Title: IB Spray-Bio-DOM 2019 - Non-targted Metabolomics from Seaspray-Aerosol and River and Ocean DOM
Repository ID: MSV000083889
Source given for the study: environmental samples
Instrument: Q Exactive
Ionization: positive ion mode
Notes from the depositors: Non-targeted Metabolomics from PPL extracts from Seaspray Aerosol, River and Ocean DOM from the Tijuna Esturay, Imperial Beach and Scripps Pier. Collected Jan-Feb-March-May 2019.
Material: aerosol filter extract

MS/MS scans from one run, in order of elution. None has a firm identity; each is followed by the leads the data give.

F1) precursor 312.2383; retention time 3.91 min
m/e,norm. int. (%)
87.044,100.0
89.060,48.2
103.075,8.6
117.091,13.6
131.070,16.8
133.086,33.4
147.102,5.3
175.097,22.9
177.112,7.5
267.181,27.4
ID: C14H34NO6+; most likely C14H30O6 as [M+NH4]+. No structure assigned.
Fragment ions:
  87.044 = C4H7O2+
  89.060 = C4H9O2+
  103.075 = C5H11O2+
  117.091 = C6H13O2+ loss of C8H21NO4
  131.070 = C6H11O3+ loss of C8H23NO3
  133.086 = C6H13O3+ loss of C8H21NO3
  147.102 = C7H15O3+ loss of C7H19NO3
  267.181 = C12H27O6+ loss of C2H7N

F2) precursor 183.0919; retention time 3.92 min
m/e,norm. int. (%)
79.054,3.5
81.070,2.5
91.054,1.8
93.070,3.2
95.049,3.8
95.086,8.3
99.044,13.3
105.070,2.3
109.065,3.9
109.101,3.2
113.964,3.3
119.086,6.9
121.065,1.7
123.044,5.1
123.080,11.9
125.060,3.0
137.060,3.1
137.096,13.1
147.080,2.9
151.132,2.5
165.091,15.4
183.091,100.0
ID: By mass alone: 119.086 C9H11+, 109.101 C8H13+, 105.070 C8H9+, 95.086 C7H11+, 93.070 C7H9+, 91.054 C7H7+, 81.070 C6H9+, 79.054 C6H7+. No formula scored well. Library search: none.

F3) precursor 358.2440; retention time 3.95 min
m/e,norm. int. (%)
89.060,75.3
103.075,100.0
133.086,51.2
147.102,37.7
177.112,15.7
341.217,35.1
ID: Likely COCCOCCOCCOCCOCCOCCOCCO (C15H32O8, [M+NH4]+).
Fragment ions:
  89.060 = C4H9O2+
  103.075 = C5H11O2+ from *CCOCCOC
  133.086 = C6H13O3+
  147.102 = C7H15O3+ from *CCOCCOCCOC
  177.112 = C8H17O4+ loss of C7H19NO4
  341.217 = C15H33O8+ loss of NH3
Ranked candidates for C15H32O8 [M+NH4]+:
  COCCOCCOCCOCCOCCOCCOCCO 0.76
  something else 0.24

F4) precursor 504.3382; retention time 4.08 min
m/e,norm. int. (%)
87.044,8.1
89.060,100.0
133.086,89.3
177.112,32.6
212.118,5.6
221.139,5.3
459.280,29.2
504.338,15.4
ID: [M+NH4]+ of C22H46O11; best candidate, uncertain: CCOCCOCCOCCOCCOCCOCCOCCOCCOCCOCCO. Class: Organooxygen compounds.
Fragment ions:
  87.044 = C4H7O2+
  89.060 = C4H9O2+
  133.086 = C6H13O3+
  177.112 = C8H17O4+
  221.139 = C10H21O5+
  459.280 = C20H43O11+ loss of C2H7N
  504.338 = C22H50NO11+ (precursor)
Ranked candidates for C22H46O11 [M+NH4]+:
  CCOCCOCCOCCOCCOCCOCCOCCOCCOCCOCCO 0.64
  OCCOCCOCCOCCOCCCCOCCOCCOCCOCCOCCO 0.03
  something else 0.33

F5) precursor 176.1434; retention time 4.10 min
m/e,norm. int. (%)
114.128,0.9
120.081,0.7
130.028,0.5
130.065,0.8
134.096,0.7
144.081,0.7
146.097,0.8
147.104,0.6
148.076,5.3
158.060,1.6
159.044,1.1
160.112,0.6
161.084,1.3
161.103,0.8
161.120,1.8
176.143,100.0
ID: Ion formula C12H18N+; adduct and structure open.

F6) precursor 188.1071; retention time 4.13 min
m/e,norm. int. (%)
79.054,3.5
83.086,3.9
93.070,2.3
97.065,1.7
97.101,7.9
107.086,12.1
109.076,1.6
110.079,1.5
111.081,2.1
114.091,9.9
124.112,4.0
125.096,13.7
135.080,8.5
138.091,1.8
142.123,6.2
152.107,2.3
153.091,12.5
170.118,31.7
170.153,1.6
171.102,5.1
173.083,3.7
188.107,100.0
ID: Best ion formula, uncertain: C12H14NO+.

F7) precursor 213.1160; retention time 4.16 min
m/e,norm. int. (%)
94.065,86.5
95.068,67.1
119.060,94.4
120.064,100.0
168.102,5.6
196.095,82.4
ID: By mass alone: 94.065 C6H8N+. No formula scored well. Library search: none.

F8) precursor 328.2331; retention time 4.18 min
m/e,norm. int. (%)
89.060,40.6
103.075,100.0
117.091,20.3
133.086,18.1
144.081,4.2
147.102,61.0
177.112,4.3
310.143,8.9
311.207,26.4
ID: Tentatively COCCOCCOCCOCCOCCOCCOC or a related isomer (C14H30O7, [M+NH4]+). Class: Organooxygen compounds.
Fragment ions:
  89.060 = C4H9O2+
  103.075 = C5H11O2+
  117.091 = C6H13O2+
  133.086 = C6H13O3+ loss of C8H21NO4
  147.102 = C7H15O3+ loss of C7H19NO4
  177.112 = C8H17O4+ loss of C6H17NO3
  311.207 = C14H31O7+ loss of NH3
Ranked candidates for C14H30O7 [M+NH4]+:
  COCCOCCOCCOCCOCCOCCOC 0.32
  COCCOCCOCCOCCCOCCOCCO 0.06
  OCCOCCOCCCOCCCOCCOCCO 0.05
  something else 0.57

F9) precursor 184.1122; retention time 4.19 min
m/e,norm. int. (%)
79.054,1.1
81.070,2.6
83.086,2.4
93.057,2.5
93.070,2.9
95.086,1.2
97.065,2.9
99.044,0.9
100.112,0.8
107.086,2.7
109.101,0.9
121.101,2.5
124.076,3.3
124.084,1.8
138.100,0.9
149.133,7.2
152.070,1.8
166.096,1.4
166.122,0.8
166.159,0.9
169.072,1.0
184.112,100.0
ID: Best ion formula, uncertain: C13H14N+. Possibly formed in the source.

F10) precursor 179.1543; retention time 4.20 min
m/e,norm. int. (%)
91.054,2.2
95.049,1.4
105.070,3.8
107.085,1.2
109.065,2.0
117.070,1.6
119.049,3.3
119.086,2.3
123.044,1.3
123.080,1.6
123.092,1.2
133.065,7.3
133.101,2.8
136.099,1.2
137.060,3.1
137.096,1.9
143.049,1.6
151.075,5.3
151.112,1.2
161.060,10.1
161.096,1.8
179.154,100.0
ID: Best ion formula, uncertain: C11H19N2+. The call may need more than this one scan.

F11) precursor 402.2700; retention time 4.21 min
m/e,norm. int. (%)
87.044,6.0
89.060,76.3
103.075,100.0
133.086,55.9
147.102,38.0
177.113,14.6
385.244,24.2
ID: Likely COCCOCCOCCOCCOCCOCCOCCOCCO (C17H36O9, [M+NH4]+).
Fragment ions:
  87.044 = C4H7O2+
  89.060 = C4H9O2+
  103.075 = C5H11O2+ from *CCOCCOC
  133.086 = C6H13O3+
  147.102 = C7H15O3+ from *CCOCCOCCOC
  177.113 = C8H17O4+
  385.244 = C17H37O9+ loss of NH3
Ranked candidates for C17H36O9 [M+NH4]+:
  COCCOCCOCCOCCOCCOCCOCCOCCO 0.77
  something else 0.23

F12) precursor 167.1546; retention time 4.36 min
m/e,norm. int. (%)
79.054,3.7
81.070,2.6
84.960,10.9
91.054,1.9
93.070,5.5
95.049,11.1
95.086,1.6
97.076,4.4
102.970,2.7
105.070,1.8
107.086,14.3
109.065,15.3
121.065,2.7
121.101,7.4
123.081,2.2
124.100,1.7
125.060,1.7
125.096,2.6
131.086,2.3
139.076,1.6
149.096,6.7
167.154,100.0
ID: Best ion formula, uncertain: C10H19N2+. The call may need more than this one scan.

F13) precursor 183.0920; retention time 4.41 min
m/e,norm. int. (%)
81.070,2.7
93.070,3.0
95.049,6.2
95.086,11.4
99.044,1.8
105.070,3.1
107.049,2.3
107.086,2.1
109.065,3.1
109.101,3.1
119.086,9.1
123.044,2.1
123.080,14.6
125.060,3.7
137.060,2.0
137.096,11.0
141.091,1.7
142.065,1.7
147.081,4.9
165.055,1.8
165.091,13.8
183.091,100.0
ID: By mass alone: 142.065 C10H8N+, 119.086 C9H11+, 109.101 C8H13+, 107.086 C8H11+, 105.070 C8H9+, 95.086 C7H11+, 93.070 C7H9+, 81.070 C6H9+. No formula scored well. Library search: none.

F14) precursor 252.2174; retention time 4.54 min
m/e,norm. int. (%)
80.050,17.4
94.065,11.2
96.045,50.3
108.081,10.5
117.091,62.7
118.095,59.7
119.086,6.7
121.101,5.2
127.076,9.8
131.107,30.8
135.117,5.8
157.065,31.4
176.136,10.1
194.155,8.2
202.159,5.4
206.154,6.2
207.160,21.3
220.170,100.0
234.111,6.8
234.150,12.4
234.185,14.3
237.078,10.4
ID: Best ion formula, uncertain: C12H30NO4+. This scan alone may not settle the call.

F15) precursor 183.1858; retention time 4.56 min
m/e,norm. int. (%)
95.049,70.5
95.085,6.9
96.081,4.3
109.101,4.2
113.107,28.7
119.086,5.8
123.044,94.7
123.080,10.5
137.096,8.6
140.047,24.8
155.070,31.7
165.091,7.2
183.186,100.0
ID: Best ion formula, uncertain: C11H23N2+. The call may need more than this one scan. Some main peaks are unassigned, so the spectrum may be mixed.

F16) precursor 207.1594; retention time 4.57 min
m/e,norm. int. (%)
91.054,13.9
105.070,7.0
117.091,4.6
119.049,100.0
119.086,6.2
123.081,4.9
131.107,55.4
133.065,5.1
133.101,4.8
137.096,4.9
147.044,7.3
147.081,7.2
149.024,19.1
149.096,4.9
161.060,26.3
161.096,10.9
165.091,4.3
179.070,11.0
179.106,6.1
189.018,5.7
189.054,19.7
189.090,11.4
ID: Best ion formula, uncertain: C10H23O4+.

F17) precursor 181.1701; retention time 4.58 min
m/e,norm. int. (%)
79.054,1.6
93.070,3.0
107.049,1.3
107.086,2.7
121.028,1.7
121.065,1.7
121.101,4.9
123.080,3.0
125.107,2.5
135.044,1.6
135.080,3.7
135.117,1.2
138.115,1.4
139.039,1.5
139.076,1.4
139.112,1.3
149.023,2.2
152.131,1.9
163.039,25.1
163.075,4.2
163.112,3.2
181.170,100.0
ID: Best ion formula, uncertain: C11H21N2+.

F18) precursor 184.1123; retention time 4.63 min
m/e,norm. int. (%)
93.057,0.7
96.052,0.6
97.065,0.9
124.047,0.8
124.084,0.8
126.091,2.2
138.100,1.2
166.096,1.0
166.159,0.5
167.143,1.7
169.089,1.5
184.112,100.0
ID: No formula scored well. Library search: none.

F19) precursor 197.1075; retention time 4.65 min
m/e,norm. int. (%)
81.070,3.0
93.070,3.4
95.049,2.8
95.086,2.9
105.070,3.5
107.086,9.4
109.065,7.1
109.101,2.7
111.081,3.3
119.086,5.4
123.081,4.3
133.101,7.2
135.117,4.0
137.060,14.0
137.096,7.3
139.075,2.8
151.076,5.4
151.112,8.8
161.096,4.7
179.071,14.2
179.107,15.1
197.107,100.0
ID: By mass alone: 135.117 C10H15+, 133.101 C10H13+, 119.086 C9H11+, 109.101 C8H13+, 107.086 C8H11+, 105.070 C8H9+, 95.086 C7H11+, 93.070 C7H9+, 81.070 C6H9+. No formula scored well. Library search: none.

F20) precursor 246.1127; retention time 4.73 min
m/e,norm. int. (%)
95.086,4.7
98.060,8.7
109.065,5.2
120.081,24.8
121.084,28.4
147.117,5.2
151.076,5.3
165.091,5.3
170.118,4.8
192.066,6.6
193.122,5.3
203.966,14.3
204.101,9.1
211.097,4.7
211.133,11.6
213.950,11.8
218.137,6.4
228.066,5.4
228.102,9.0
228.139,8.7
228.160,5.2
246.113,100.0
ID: Best ion formula, uncertain: C14H16NO3+.

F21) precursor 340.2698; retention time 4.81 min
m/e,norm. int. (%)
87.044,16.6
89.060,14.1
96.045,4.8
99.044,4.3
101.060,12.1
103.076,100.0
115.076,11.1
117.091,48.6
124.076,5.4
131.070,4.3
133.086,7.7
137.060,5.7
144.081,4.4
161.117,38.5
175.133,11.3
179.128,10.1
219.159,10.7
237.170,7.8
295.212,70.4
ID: Best ion formula, uncertain: C16H38NO6+.
Fragment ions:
  87.044 = C4H7O2+
  89.060 = C4H9O2+
  99.044 = C5H7O2+
  101.060 = C5H9O2+
  103.076 = C5H11O2+
  115.076 = C6H11O2+
  117.091 = C6H13O2+
  131.070 = C6H11O3+
  133.086 = C6H13O3+
  137.060 = C8H9O2+
  161.117 = C8H17O3+ loss of C8H21NO3
  175.133 = C9H19O3+ loss of C7H19NO3
  179.128 = C8H19O4+ loss of C8H19NO2
  237.170 = C11H25O5+ loss of C5H13NO
  295.212 = C14H31O6+ loss of C2H7N

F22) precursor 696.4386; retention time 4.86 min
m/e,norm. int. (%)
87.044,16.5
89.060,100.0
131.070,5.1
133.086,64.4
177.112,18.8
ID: Likely HO-PEG15-OH, OCCOCCOCCOCCOCCOCCOCCOCCOCCOCCOCCOCCOCCOCCOCCO (C30H62O16, [M+NH4]+).
Fragment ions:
  87.044 = C4H7O2+
  89.060 = C4H9O2+ from *CCOCCO
  131.070 = C6H11O3+
  133.086 = C6H13O3+ from *CCOCCOCCO
  177.112 = C8H17O4+ from *CCOCCOCCOCCO
Ranked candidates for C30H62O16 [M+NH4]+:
  HO-PEG15-OH, OCCOCCOCCOCCOCCOCCOCCOCCOCCOCCOCCOCCOCCOCCOCCO 0.89
  something else 0.11
